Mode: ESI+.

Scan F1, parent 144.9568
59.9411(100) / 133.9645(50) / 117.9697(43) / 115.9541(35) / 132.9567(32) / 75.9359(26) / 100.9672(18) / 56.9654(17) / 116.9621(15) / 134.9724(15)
Reads as inorganic or metal-containing ion. (p = 0.80). RT 0.3 min.

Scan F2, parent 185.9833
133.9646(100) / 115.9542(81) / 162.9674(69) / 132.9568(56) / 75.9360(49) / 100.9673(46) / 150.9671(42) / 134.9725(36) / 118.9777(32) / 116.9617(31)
Reads as inorganic or metal-containing ion. (p = 0.80). RT 0.3 min.

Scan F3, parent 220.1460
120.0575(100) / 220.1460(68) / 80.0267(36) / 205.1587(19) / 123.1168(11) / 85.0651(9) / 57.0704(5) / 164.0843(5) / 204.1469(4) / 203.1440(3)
Ion C11H23ClNO+, likely [M+H]+ of C11H22ClNO; structure open. Likely class: Piperidines. (p = 0.78). RT 0.3 min.
Structure candidates for C11H22ClNO [M+H]+, most likely first: CC1(C)CC(O)CC(C)(C)N1CCCl (in silico) 0.18; something else 0.82
Peaks: 220.1460 = C11H23ClNO+ (precursor); 164.0843 = C7H15ClNO+ loss of C4H8; 123.1168 = C9H15+ loss of C2H8ClNO; 120.0575 = C5H11ClN+ loss of C6H12O; 85.0651 = C5H9O+ loss of C6H14ClN; 80.0267 = C2H7ClN+ loss of C9H16O; 57.0704 = C4H9+ loss of C7H14ClNO

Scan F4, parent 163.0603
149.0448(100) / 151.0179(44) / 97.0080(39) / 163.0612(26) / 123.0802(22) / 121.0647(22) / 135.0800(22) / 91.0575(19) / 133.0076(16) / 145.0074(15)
Probably not a sample metabolite as such: aluminium adduct ion, AlC5H14NOS+. (p = 0.78). RT 0.3 min.

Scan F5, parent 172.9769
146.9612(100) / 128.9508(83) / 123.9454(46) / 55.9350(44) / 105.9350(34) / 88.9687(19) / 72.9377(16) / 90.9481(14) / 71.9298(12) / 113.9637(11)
Reads as inorganic or metal-containing ion. (p = 0.80). RT 0.3 min.

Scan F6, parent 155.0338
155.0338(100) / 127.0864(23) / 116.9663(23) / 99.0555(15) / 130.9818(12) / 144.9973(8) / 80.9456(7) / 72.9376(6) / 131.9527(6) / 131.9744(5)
Formula: undetermined. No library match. RT 0.5 min.

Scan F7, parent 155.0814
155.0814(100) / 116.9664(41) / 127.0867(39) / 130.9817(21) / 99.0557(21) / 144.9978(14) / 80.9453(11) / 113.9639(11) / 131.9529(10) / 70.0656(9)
Ion C7H11N2O2+, likely [M+H]+ of C7H10N2O2; structure open. RT 0.5 min.

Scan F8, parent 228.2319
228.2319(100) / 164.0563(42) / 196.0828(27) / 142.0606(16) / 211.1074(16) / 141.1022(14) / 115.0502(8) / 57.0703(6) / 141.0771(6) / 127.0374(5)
Best ion formula, uncertain: C14H30NO+. A better scan would help confirm this. Much of the strong signal is not assigned to this ion. RT 0.5 min.

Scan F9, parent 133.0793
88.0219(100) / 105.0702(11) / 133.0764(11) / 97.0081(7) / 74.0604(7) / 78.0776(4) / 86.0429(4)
[M+H]+ of C5H12N2S; best candidate, uncertain: Tetramethylthiourea, CN(C)C(=S)N(C)C. Likely class: Thioureas. (p = 0.53). RT 0.6 min.
Structure candidates for C5H12N2S [M+H]+, most likely first: Tetramethylthiourea, CN(C)C(=S)N(C)C 0.53; something else 0.47
Peaks: 88.0219 = C3H6NS+ loss of C2H7N

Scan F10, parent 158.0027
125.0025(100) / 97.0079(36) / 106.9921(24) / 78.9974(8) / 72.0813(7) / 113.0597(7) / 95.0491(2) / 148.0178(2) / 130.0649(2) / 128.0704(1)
Formula: undetermined. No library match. RT 0.6 min.

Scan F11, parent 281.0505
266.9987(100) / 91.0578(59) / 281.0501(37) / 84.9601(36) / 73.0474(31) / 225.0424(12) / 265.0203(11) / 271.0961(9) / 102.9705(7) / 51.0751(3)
Reads as siloxane background ion. (p = 0.95). RT 0.6 min.

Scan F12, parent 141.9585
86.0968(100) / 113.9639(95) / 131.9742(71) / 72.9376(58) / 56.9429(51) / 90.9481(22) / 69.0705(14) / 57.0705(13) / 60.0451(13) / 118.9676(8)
Reads as inorganic or metal-containing ion. (p = 0.80). RT 0.6 min.

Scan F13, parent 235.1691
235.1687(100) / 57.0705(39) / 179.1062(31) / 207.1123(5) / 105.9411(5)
Tentatively 3,5-Ditert-butyl-4-hydroxybenzaldehyde, CC(C)(C)c1cc(C=O)cc(C(C)(C)C)c1O or a related isomer (C15H22O2, [M+H]+). (p = 0.52). RT 0.6 min.
Structure candidates for C15H22O2 [M+H]+, most likely first: 3,5-Ditert-butyl-4-hydroxybenzaldehyde, CC(C)(C)c1cc(C=O)cc(C(C)(C)C)c1O 0.48; 3,5-Di-tert-butylsalicylaldehyde, CC(C)(C)c1cc(C=O)c(O)c(C(C)(C)C)c1 0.08; something else 0.44
Peaks: 235.1687 = C15H23O2+ (precursor); 179.1062 = C11H15O2+ loss of C4H8; 57.0705 = C4H9+ loss of C11H14O2

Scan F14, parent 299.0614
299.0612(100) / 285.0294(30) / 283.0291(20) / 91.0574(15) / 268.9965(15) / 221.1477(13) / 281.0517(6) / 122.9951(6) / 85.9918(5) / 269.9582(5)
Losses from the precursor: H2O to 281.0517. Formula: undetermined. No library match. RT 0.7 min.

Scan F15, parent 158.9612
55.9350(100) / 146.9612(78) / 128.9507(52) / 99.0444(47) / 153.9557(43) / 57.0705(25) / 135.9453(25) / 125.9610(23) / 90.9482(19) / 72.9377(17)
Reads as inorganic or metal-containing ion. (p = 0.80). RT 0.7 min.

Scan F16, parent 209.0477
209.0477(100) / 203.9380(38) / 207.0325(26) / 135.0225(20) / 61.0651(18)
Reads as inorganic or metal-containing ion. A better scan would help confirm this. (p = 0.78). RT 0.7 min.

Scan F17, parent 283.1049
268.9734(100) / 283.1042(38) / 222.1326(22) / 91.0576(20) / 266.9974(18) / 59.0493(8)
The ion is C14H16N2NaO3+. Another ion of the same compound would help confirm this. Much of the strong signal is not assigned to this ion. RT 0.9 min.

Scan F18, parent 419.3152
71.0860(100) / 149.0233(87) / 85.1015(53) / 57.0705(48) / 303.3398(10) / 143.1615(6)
Ion C26H43O4+, likely [M+H]+ of C26H42O4; structure open. Likely class: Benzene and substituted derivatives. (p = 0.98). RT 0.9 min.
Structure candidates for C26H42O4 [M+H]+, most likely first: Diisononyl phthalate, CC(C)CCCCCCOC(=O)c1ccccc1C(=O)OCCCCCCC(C)C 0.30; Bis(3,5,5-trimethylhexyl) phthalate, CC(CCOC(=O)c1ccccc1C(=O)OCCC(C)CC(C)(C)C)CC(C)(C)C 0.05; bis(2,4-dimethylheptyl) benzene-1,2-dicarboxylate, CCCC(C)CC(C)COC(=O)c1ccccc1C(=O)OCC(C)CC(C)CCC 0.03; something else 0.62
Peaks: 149.0233 = C8H5O3+; 85.1015 = C6H13+; 71.0860 = C5H11+; 57.0705 = C4H9+

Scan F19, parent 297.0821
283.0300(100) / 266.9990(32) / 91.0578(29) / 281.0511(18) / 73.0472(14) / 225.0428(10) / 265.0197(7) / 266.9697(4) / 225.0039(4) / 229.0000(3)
Probably not a sample metabolite as such: iron adduct ion, FeC10H25O4S+. (p = 0.68). RT 1.1 min.

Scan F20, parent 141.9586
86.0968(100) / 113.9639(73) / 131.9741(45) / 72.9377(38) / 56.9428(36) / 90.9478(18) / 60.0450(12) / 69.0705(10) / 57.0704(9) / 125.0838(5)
Reads as inorganic or metal-containing ion. (p = 0.80). RT 1.2 min.

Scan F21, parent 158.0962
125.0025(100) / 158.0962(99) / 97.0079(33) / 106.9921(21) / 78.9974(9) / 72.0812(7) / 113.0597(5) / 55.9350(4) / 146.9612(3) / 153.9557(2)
Formula: undetermined. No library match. RT 1.2 min.

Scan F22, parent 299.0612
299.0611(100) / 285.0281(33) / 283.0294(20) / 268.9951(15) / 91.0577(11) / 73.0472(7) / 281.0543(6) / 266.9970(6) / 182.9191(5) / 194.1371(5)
Reads as metal adduct ion. (p = 0.52). RT 1.3 min.

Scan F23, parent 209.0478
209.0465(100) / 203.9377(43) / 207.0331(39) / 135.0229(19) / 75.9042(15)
Reads as inorganic or metal-containing ion. A better scan would help confirm this. (p = 0.78). RT 1.3 min.

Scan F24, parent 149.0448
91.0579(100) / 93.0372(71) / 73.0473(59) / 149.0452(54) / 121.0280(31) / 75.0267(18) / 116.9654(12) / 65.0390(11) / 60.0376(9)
Low-mass fragments fit 121.0280 C7H5O2+. Formula: undetermined. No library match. RT 1.4 min.

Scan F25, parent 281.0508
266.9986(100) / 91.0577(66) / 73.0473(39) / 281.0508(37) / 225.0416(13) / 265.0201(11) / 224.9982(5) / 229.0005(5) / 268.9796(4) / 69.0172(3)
Reads as siloxane background ion. (p = 0.95). RT 1.5 min.

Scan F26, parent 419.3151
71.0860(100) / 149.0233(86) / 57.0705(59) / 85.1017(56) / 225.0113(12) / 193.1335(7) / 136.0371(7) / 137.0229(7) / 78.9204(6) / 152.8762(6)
Ion C26H43O4+, likely [M+H]+ of C26H42O4; structure open. Likely class: Benzene and substituted derivatives. (p = 0.96). RT 1.6 min.
Structure candidates for C26H42O4 [M+H]+, most likely first: Diisononyl phthalate, CC(C)CCCCCCOC(=O)c1ccccc1C(=O)OCCCCCCC(C)C 0.30; Bis(3,5,5-trimethylhexyl) phthalate, CC(CCOC(=O)c1ccccc1C(=O)OCCC(C)CC(C)(C)C)CC(C)(C)C 0.05; bis(2,4-dimethylheptyl) benzene-1,2-dicarboxylate, CCCC(C)CC(C)COC(=O)c1ccccc1C(=O)OCC(C)CC(C)CCC 0.03; something else 0.62
Peaks: 149.0233 = C8H5O3+; 137.0229 = C7H5O3+; 85.1017 = C6H13+; 71.0860 = C5H11+; 57.0705 = C4H9+

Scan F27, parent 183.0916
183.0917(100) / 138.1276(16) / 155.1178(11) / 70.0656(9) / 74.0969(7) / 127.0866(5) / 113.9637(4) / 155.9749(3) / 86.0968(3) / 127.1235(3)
Low-mass fragments fit 86.0968 C5H12N+, 74.0969 C4H12N+. Possible markers: 86.0968 (leucine or isoleucine immonium). Formula: undetermined. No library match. RT 1.7 min.

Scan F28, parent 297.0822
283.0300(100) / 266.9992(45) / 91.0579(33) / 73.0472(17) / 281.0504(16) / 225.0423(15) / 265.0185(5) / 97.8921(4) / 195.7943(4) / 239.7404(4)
Probably not a sample metabolite as such: iron adduct ion, FeC10H25O4S+. (p = 0.68). RT 1.8 min.

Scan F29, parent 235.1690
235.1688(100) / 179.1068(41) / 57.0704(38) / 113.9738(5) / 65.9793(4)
Tentatively 3,5-Ditert-butyl-4-hydroxybenzaldehyde, CC(C)(C)c1cc(C=O)cc(C(C)(C)C)c1O or a related isomer (C15H22O2, [M+H]+). (p = 0.52). RT 1.8 min.
Structure candidates for C15H22O2 [M+H]+, most likely first: 3,5-Ditert-butyl-4-hydroxybenzaldehyde, CC(C)(C)c1cc(C=O)cc(C(C)(C)C)c1O 0.42; 3,5-Di-tert-butylsalicylaldehyde, CC(C)(C)c1cc(C=O)c(O)c(C(C)(C)C)c1 0.08; something else 0.50
Peaks: 235.1688 = C15H23O2+ (precursor); 179.1068 = C11H15O2+ loss of C4H8; 57.0704 = C4H9+ loss of C11H14O2

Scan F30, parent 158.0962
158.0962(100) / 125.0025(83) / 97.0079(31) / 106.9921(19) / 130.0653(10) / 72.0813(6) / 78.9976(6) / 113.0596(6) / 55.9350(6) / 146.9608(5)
Losses from the precursor: C2H4 to 130.0653. Low-mass fragments fit 130.0653 C9H8N+. Formula: undetermined. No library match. RT 1.9 min.

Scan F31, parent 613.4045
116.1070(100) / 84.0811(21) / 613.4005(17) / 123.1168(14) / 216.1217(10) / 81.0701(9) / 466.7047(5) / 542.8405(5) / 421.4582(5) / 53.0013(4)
Ion C32H57N2O9+, likely [M+H]+ of C32H56N2O9; structure open. (p = 0.75). RT 1.9 min.
Peaks: 613.4005 = C32H57N2O9+ (precursor); 123.1168 = C9H15+; 116.1070 = C6H14NO+; 84.0811 = C5H10N+; 81.0701 = C6H9+; 53.0013 = C3HO+

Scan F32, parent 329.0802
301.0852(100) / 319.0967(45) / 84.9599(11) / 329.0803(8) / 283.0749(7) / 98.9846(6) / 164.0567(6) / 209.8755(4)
Best ion formula, uncertain: C21H13O4+. (p = 0.63). RT 1.9 min.
Peaks: 329.0803 = C21H13O4+ (precursor); 301.0852 = C20H13O3+ loss of CO; 283.0749 = C20H11O2+ loss of CH2O2

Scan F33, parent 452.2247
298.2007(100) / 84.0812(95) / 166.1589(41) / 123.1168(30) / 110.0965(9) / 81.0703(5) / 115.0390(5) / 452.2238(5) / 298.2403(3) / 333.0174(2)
Tentatively COC(=O)CCC(=O)OCCN1C(C)(C)CC(OC(=O)CCC(=O)OC)CC1(C)C or a related isomer (C21H35NO8, [M+Na]+). (p = 0.51). RT 1.9 min.
Structure candidates for C21H35NO8 [M+Na]+, most likely first: COC(=O)CCC(=O)OCCN1C(C)(C)CC(OC(=O)CCC(=O)OC)CC1(C)C 0.38; something else 0.62
Peaks: 452.2238 = C21H35NNaO8+ (precursor); 298.2007 = C16H28NO4+ loss of C5H7NaO4; 166.1589 = C11H20N+; 123.1168 = C9H15+; 115.0390 = C5H7O3+; 110.0965 = C7H12N+; 84.0812 = C5H10N+; 81.0703 = C6H9+

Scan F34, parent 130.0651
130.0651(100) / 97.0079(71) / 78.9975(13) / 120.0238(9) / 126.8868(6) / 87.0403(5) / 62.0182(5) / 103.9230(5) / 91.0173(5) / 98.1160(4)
The ion is C9H8N+. A better scan would help confirm this. RT 2.0 min.

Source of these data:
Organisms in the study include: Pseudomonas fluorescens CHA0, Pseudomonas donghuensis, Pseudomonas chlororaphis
Instrument: Q Exactive HF
Preparation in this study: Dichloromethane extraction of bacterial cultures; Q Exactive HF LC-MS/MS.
Sample: extract: dichloromethane
Project: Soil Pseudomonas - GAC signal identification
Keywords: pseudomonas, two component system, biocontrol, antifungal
